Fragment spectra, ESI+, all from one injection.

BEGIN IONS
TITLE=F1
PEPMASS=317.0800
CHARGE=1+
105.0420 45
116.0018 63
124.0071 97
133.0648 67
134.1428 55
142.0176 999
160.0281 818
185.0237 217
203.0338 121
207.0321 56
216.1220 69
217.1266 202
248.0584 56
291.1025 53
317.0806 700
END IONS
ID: Formula candidates: C15H14ClN4O2+ (score 0.26, explains 74%). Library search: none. Retention 1.4 min.

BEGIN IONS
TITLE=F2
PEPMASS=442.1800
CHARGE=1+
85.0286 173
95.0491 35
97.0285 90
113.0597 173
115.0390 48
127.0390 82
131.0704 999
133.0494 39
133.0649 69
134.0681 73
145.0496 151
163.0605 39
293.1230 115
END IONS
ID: Low-mass fragments fit 131.0704 C6H11O3+, 127.0390 C6H7O3+, 113.0597 C6H9O2+, 97.0285 C5H5O2+, 85.0286 C4H5O2+. No formula scored well. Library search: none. Retention 0.6 min.

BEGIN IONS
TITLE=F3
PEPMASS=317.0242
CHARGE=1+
88.0215 26
119.9938 28
143.0779 23
152.0320 486 C5H7NNaO3+ loss of C4H7NO2S2
155.0709 23
155.1064 28
163.0364 149
173.1299 23
196.0217 999
198.2149 21
273.0339 25
317.0241 103 precursor
END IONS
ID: Tentative composition C9H14N2NaO5S2+. Class: Carboxylic acids and derivatives. Retention 1.9 min.

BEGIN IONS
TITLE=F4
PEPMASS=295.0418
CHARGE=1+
88.0217 999 C3H6NS+
88.0394 134 C3H6NO2+
122.0093 756
128.0342 107 C5H6NO3+ loss of C4H9NO2S2
156.0292 185 C6H6NO4+ loss of C3H9NOS2
174.0399 395
END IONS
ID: Tentative composition C9H15N2O5S2+. This ion alone may not settle the call. Retention 1.9 min.

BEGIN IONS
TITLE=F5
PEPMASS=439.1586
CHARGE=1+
85.0285 118 C4H5O2+
85.0650 52 C5H9O+
97.0285 55 C5H5O2+
109.1013 374 C8H13+
115.0389 36 C5H7O3+
127.0389 32 C6H7O3+
127.1118 140 C8H15O+
133.0494 36 C5H9O4+
145.0494 33 C6H9O4+
277.1042 35 C13H18NaO5+ loss of C6H10O5
402.2630 34
424.0154 31
439.1578 999 precursor
END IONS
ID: C19H28NaO10+; most likely C19H28O10 as [M+Na]+. No structure assigned. This ion alone may not settle the call. Retention 1.9 min.

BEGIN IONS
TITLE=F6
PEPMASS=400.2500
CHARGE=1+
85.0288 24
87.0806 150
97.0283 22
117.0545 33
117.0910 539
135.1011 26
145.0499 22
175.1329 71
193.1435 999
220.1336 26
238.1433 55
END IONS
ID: Formula candidates: C24H34NO4+ (score 0.66, explains 86%). Top candidate: [M+H]+ of C24H33NO4. If C24H34NO4+: main product ions: 238.1433 C13H20NO3+, 193.1435 C9H21O4+, 175.1329 C9H19O3+, 117.0910 C6H13O2+, 87.0806 C5H11O+. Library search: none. Retention 1.6 min.

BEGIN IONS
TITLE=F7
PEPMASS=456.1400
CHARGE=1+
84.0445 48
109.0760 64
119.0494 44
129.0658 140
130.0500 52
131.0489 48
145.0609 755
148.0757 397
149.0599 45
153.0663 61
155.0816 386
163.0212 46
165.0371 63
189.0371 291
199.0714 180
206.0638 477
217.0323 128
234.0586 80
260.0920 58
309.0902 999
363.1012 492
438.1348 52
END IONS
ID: Low-mass fragments fit 155.0816 C7H11N2O2+, 153.0663 C7H9N2O2+, 145.0609 C5H9N2O3+, 130.0500 C5H8NO3+, 129.0658 C5H9N2O2+, 109.0760 C6H9N2+. No formula scored well. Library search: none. Retention 1.8 min.

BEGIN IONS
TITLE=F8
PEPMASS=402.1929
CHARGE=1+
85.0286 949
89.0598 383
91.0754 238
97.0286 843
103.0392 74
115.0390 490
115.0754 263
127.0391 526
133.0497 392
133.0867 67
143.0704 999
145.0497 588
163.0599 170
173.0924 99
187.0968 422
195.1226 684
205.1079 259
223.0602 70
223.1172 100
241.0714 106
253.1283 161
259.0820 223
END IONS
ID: Low-mass fragments fit 173.0924 C7H13N2O3+, 143.0704 C7H11O3+, 133.0867 C6H13O3+, 127.0391 C6H7O3+, 115.0754 C6H11O2+, 115.0390 C5H7O3+, 103.0392 C4H7O3+, 97.0286 C5H5O2+, 91.0754 C4H11O2+, 89.0598 C4H9O2+, 85.0286 C4H5O2+. Commonly read as 89.0598 (polyethylene glycol unit), though other structures fit. Formula candidates: C22H28NO6+ (score 0.42, explains 90%). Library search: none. Retention 0.6 min.

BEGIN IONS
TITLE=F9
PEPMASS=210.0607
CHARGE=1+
104.0711 36
107.0493 65
111.0079 45 C5H3O3+ loss of CH9NO4
129.0183 999 C5H5O4+ loss of CH7NO3
139.0026 229
139.1230 94
146.0602 346
147.0289 436 C5H7O5+ loss of CH5NO2
150.0549 21
157.0134 438 C6H5O5+ loss of 2 H2O + NH3
164.0708 748
175.0242 133 C6H7O6+ loss of H2O + NH3
182.0815 27
192.0655 117
192.1022 60
193.0343 30
END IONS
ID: Tentatively Citric acid, O=C(O)CC(O)(CC(=O)O)C(=O)O (C6H8O7, [M+NH4]+). Class: Carboxylic acids and derivatives. Retention 0.5 min.
Possible structures for C6H8O7 [M+NH4]+ (probability): Citric acid, O=C(O)CC(O)(CC(=O)O)C(=O)O 0.65; 2-(dioxiran-3-ylmethyl)-2-hydroxybutanedioic acid, O=C(O)CC(O)(CC1OO1)C(=O)O 0.11; 2-[(3R)-3,5,5-trihydroxy-2-oxooxolan-3-yl]acetic acid, O=C(O)CC1(O)CC(O)(O)OC1=O 0.06; 1-hydroxypropane-1,1,3-tricarboxylic acid, O=C(O)CCC(O)(C(=O)O)C(=O)O 0.05; something else 0.13

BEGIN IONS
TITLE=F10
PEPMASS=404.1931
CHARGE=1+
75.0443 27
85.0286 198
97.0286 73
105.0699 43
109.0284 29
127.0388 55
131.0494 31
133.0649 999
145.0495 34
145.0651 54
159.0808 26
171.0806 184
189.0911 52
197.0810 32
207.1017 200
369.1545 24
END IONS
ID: Formula candidates: C18H30NO9+ (score 0.57, explains 100%). Top candidate: [M+NH4]+ of C18H26O9. If C18H30NO9+: main product ions: 207.1017 C12H15O3+, 189.0911 C12H13O2+, 171.0806 C12H11O+, 145.0651 C10H9O+, 133.0649 C9H9O+, 127.0388 C6H7O3+, 105.0699 C8H9+, 97.0286 C5H5O2+, 85.0286 C4H5O2+. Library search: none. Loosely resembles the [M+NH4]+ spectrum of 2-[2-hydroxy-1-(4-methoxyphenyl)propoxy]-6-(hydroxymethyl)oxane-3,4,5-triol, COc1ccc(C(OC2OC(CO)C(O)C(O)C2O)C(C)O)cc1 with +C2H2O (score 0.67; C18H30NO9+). Retention 1.7 min.

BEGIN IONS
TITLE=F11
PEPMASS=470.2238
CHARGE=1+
85.0285 93 C4H5O2+
113.0598 48 C6H9O2+
131.0703 999 C6H11O3+
145.0499 55 C6H9O4+
293.1235 238 C12H21O8+ loss of C7H15NO4
402.4789 51
449.4318 51
470.2248 448 precursor
END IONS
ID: C19H36NO12+; most likely C19H32O12 as [M+NH4]+. No structure assigned. Retention 0.6 min.

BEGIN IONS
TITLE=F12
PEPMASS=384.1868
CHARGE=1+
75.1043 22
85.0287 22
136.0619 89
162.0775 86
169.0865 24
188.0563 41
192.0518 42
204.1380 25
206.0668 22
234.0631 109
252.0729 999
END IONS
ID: Low-mass fragments fit 162.0775 C7H8N5+, 136.0619 C5H6N5+. No formula scored well. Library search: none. Retention 0.8 min.

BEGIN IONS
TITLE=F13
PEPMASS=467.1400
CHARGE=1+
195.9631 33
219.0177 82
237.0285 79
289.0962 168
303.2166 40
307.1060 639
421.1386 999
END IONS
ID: Reads as metal adduct ion. Retention 2.0 min.

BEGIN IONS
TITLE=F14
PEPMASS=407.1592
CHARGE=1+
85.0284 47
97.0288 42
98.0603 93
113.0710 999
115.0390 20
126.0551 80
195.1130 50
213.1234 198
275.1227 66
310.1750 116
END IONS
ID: Low-mass fragments fit 126.0551 C6H8NO2+, 113.0710 C5H9N2O+, 98.0603 C5H8NO+. No formula scored well. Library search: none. Retention 0.5 min.

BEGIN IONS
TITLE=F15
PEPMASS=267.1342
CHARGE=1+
84.0446 121 C4H6NO+ loss of C9H13NO3
120.0445 45 C7H6NO+ loss of C6H13NO3
121.0649 999 C8H9O+ loss of C5H10N2O3
130.0500 200 C5H8NO3+ loss of C8H11NO
138.0915 218 C8H12NO+ loss of C5H7NO3
221.1290 63 C12H17N2O2+ loss of CH2O2
250.1076 227 C13H16NO4+ loss of NH3
267.1343 145 precursor
END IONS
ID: [M+H]+ of C13H18N2O4, probably gamma-glutamyltyramine, NC(CCC(=O)NCCc1ccc(O)cc1)C(=O)O. Class: Carboxylic acids and derivatives. Retention 0.7 min.
Possible structures for C13H18N2O4 [M+H]+ (probability): gamma-glutamyltyramine, NC(CCC(=O)NCCc1ccc(O)cc1)C(=O)O 0.72; NC(=O)CCC(NCCc1ccc(O)cc1)C(=O)O 0.03; something else 0.25

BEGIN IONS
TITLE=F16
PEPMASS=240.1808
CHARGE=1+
89.0598 500 C4H9O2+ loss of C6H17NO3
107.0493 508 C7H7O+ loss of C3H19NO4
107.0700 55 C4H11O3+ loss of C6H15NO2
124.0395 34
133.0860 336
134.0813 367
151.0967 34
177.1123 79 C8H17O4+ loss of C2H9NO
194.0813 29
195.1229 999 C8H19O5+ loss of C2H7N
222.0764 37
END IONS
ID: C10H26NO5+; most likely C10H22O5 as [M+NH4]+. No structure assigned. Class: Organooxygen compounds. This scan alone may not settle the call. Retention 0.6 min.
Possible structures for C10H22O5 [M+NH4]+ (probability): 3,6,9,12-Tetraoxatetradecan-1-ol, CCOCCOCCOCCOCCO 0.39; something else 0.61

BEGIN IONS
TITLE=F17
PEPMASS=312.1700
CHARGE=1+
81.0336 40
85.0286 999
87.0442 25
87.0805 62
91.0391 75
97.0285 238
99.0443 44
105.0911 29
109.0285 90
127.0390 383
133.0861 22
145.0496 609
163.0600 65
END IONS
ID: Low-mass fragments fit 109.0285 C6H5O2+, 97.0285 C5H5O2+, 91.0391 C3H7O3+, 87.0805 C5H11O+, 85.0286 C4H5O2+. Formula candidates: C14H28NNaO3P+ (score 0.09, explains 100%). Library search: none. Retention 1.6 min.

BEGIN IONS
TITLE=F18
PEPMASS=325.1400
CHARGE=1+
81.0337 141 C5H5O+
99.0441 33
163.0393 22
175.0870 53 C10H11N2O+ loss of C5H10O5
191.0816 999 C10H11N2O2+ loss of C5H10O4
307.1285 395 C15H19N2O5+ loss of H2O
325.1371 170 precursor
END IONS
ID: [M+H]+ of C15H20N2O6, probably Quinoxalinedione + 2Methyl +, Cc1cc2[nH]c(=O)c(=O)n(CC(O)C(O)C(O)CO)c2cc1C. Class: Diazanaphthalenes. Retention 2.0 min.
Possible structures for C15H20N2O6 [M+H]+ (probability): Quinoxalinedione + 2Methyl +, Cc1cc2[nH]c(=O)c(=O)n(CC(O)C(O)C(O)CO)c2cc1C 0.84; something else 0.16

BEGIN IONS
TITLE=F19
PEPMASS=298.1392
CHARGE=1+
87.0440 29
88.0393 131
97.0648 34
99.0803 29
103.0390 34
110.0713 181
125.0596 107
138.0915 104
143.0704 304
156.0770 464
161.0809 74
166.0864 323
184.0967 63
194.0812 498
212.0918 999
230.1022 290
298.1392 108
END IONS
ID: Low-mass fragments fit 156.0770 C6H10N3O2+, 143.0704 C7H11O3+, 138.0915 C8H12NO+, 110.0713 C5H8N3+, 88.0393 C3H6NO2+. Commonly read as 110.0713 (histidine immonium), though other structures fit. Formula candidates: C13H20N3O5+ (score 0.09, explains 96%). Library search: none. Retention 2.0 min.

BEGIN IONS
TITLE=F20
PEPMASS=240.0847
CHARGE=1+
103.0754 967 C5H11O2+ loss of C4H4NNaO3
118.0664 28
127.0004 156 C3H4NaO4+ loss of C6H11NO
133.1255 31
147.1016 198 C7H15O3+ loss of C2NNaO2
196.0945 561 C8H15NNaO3+ loss of CO2
200.0843 34
222.0765 52
223.1530 114
240.0846 999 precursor
END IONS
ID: C9H15NNaO5+; most likely C9H15NO5 as [M+Na]+. No structure assigned. Retention 1.9 min.
Possible structures for C9H15NO5 [M+Na]+ (probability): 2-[(2-carboxyacetyl)amino]-3-methylpentanoic acid, CCC(C)C(NC(=O)CC(=O)O)C(=O)O (in silico) 0.14; 2-[(2-carboxyacetyl)amino]-4-methylpentanoic acid, CC(C)CC(NC(=O)CC(=O)O)C(=O)O (in silico) 0.04; something else 0.82

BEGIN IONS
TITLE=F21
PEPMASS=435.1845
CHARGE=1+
107.0491 136 C7H7O+
108.0527 64
141.0908 152 C8H13O2+
158.9626 18
161.9205 17
303.1401 34
319.1370 25 C12H24NaO8+ loss of C5H8O3
323.2977 19
435.1837 999 precursor
END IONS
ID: C17H32NaO11+; most likely C17H32O11 as [M+Na]+. No structure assigned. Class: Fatty Acyls. This ion alone may not settle the call. Retention 1.9 min.

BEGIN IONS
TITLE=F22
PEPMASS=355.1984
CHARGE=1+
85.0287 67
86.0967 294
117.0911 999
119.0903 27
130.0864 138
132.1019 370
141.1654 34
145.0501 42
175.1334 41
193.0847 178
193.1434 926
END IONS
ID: Formula candidates: C16H27N4O5+ (score 0.56, explains 93%). Top candidate: [M+H]+ of C16H26N4O5. If C16H27N4O5+: assigned ions: 193.1434 C9H21O4+, 175.1334 C9H19O3+, 132.1019 C6H14NO2+, 130.0864 C6H12NO2+, 117.0911 C6H13O2+, 86.0967 C5H12N+, 85.0287 C4H5O2+. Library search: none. Retention 1.6 min.

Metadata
Sample origin: Cucumis melo
Acquired on: Q Exactive
Material: root
Treatment: Pseudomonas 3610
Dataset: bacterized plants
